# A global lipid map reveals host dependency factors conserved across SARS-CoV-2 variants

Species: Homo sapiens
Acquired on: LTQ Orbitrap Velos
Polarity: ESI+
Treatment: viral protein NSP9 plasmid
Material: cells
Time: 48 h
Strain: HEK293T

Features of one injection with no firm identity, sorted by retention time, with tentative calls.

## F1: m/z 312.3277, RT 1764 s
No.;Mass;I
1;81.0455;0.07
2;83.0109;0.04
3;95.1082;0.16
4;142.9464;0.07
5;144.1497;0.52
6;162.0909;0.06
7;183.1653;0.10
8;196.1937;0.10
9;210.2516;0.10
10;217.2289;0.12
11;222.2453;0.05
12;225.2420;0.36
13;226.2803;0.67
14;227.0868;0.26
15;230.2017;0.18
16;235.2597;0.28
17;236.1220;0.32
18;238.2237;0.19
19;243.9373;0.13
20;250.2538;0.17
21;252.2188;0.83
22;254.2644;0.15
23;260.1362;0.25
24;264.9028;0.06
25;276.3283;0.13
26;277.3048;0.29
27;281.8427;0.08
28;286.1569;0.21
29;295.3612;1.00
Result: Ion formula probably C20H42NO+. Much of the strong signal is not assigned to this ion.

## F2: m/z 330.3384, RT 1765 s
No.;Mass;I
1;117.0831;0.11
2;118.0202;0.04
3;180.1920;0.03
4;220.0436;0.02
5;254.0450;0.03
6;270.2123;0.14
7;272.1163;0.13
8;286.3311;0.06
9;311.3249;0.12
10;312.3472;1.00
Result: Ion formula probably C20H44NO2+. Much of the strong signal is not assigned to this ion.

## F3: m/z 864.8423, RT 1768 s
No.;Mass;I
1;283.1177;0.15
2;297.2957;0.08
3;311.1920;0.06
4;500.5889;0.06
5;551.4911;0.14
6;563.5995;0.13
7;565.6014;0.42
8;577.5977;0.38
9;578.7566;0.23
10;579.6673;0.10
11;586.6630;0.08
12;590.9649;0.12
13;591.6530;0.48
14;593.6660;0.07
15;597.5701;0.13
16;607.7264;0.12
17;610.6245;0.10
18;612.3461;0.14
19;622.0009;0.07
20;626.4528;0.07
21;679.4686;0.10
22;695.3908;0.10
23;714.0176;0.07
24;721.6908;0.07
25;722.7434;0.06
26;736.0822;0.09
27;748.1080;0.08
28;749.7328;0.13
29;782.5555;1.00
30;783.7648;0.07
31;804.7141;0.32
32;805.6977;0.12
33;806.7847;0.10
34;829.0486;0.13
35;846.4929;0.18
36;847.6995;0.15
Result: Ion formula probably C55H110NO5+. A better scan would help confirm this.

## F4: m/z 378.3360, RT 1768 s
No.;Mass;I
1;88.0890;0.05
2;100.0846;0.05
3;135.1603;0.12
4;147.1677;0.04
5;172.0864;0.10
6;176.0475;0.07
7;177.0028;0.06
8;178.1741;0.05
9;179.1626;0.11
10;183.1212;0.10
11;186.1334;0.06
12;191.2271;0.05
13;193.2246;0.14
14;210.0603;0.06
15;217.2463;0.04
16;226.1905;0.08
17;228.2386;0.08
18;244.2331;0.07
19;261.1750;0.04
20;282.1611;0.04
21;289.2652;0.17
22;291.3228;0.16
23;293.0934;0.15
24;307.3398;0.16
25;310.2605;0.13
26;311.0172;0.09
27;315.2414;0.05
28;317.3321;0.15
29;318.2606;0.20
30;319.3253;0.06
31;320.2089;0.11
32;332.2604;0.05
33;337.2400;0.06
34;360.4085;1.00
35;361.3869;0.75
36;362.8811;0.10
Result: Ion formula probably C22H45NNaO2+. Another ion of the same compound would help confirm this. Much of the strong signal is not assigned to this ion.

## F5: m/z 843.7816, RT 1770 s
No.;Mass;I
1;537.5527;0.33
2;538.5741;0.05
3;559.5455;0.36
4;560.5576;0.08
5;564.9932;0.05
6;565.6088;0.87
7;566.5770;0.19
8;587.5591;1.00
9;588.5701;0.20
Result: Ion formula probably C53H104NaO5+. Another ion of the same compound would help confirm this.

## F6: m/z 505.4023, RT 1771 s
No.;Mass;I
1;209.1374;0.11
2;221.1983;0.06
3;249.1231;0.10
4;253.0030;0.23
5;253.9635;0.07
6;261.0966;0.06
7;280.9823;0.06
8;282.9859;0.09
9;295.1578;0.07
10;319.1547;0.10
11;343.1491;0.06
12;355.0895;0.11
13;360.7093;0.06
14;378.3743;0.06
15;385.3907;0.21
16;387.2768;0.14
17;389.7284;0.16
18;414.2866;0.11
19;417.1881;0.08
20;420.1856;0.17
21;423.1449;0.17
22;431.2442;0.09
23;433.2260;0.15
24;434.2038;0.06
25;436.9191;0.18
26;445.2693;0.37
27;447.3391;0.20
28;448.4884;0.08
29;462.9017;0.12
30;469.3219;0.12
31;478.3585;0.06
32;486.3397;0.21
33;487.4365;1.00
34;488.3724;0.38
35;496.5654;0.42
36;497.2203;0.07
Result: Ion formula probably C30H53N2O4+. A better scan would help confirm this. Much of the strong signal is not assigned to this ion.

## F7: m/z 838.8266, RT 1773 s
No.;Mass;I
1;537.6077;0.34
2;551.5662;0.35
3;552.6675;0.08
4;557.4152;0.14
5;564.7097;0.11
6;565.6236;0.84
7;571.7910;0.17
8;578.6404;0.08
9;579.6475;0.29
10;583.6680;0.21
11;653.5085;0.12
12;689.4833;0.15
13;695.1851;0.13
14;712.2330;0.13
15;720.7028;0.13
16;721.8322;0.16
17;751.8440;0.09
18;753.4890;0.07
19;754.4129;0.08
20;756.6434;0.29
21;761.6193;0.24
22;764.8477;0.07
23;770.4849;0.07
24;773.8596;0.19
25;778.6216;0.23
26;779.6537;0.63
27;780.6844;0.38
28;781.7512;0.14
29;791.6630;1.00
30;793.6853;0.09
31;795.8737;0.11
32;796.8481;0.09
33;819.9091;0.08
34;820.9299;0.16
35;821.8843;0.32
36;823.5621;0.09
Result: Ion formula probably C53H108NO5+. A better scan would help confirm this.

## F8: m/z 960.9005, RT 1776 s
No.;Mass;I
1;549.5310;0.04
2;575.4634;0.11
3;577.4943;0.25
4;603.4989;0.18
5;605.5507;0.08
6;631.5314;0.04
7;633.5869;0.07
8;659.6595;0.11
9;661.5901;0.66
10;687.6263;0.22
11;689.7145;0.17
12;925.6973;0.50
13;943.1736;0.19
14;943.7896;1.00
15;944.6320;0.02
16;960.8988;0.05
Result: Ion formula probably C61H118NO6+. Much of the strong signal is not assigned to this ion.

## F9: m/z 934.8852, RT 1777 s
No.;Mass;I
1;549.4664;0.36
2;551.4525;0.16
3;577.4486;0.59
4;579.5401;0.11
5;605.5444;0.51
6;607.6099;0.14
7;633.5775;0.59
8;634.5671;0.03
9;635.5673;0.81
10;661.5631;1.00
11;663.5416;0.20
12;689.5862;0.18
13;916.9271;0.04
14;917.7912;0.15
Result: Composition C59H116NO6+; not identified further. Much of the strong signal is not assigned to this ion.

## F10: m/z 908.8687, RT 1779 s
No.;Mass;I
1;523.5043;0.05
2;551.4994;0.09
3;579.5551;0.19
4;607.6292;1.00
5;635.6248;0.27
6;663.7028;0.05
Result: Ion formula probably C57H114NO6+. A better scan would help confirm this. Estimated probability 0.79.

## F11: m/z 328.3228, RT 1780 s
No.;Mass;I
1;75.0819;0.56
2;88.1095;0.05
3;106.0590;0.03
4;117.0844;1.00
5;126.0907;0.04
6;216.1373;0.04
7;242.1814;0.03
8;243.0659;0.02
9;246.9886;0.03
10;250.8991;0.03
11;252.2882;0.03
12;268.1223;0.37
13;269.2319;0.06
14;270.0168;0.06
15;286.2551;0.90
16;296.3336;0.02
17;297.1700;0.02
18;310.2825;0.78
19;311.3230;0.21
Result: Ion formula probably C20H42NO2+. Much of the strong signal is not assigned to this ion.

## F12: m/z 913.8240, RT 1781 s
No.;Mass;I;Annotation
1;545.5133;0.05;
2;573.4827;0.08;
3;579.5614;0.03;
4;601.5050;0.16;
5;607.5593;0.15;
6;629.5512;1.00;C39H74NaO4+
7;635.6879;0.05;
8;657.5740;0.29;
9;685.6168;0.07;C43H82NaO4+
Result: C57H110NaO6+; most likely C57H110O6 as [M+Na]+. No structure assigned. Class: Glycerolipids. A better scan would help confirm this. Estimated probability 0.91.

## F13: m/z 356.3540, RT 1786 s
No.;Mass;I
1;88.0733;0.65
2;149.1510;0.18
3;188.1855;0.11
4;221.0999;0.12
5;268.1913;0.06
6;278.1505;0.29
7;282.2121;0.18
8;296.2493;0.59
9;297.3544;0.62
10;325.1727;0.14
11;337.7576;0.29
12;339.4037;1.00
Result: Composition C22H46NO2+; not identified further.

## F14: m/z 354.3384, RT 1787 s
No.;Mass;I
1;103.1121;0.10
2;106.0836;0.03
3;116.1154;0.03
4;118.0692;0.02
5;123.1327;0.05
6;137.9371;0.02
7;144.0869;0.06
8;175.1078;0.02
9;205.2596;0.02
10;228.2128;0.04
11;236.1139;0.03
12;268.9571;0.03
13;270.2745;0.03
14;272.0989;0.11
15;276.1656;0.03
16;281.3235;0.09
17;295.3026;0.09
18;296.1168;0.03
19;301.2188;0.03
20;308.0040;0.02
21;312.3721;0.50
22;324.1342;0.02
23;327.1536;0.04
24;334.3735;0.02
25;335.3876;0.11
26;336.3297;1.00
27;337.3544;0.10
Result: Composition C22H44NO2+; not identified further.

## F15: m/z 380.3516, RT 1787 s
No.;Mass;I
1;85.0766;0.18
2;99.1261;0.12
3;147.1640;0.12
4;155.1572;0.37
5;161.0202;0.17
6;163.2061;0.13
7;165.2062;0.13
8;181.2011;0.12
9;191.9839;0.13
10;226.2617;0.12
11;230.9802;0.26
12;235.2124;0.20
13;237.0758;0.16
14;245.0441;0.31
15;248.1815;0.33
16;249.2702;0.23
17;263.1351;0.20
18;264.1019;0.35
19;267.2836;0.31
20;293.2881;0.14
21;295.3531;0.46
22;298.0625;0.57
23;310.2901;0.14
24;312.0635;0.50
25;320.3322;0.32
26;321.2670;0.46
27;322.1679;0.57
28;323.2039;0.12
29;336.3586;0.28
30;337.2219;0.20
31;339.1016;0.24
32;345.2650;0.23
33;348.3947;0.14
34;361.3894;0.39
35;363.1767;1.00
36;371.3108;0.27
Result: Composition C22H47NNaO2+; not identified further. Another ion of the same compound would help confirm this.

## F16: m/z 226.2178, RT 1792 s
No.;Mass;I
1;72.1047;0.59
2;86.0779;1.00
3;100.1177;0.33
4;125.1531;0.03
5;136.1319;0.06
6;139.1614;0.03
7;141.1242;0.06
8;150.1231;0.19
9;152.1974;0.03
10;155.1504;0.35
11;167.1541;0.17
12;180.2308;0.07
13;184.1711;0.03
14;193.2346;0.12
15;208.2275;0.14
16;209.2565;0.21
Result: Ion formula probably C14H28NO+. A better scan would help confirm this. Much of the strong signal is not assigned to this ion.
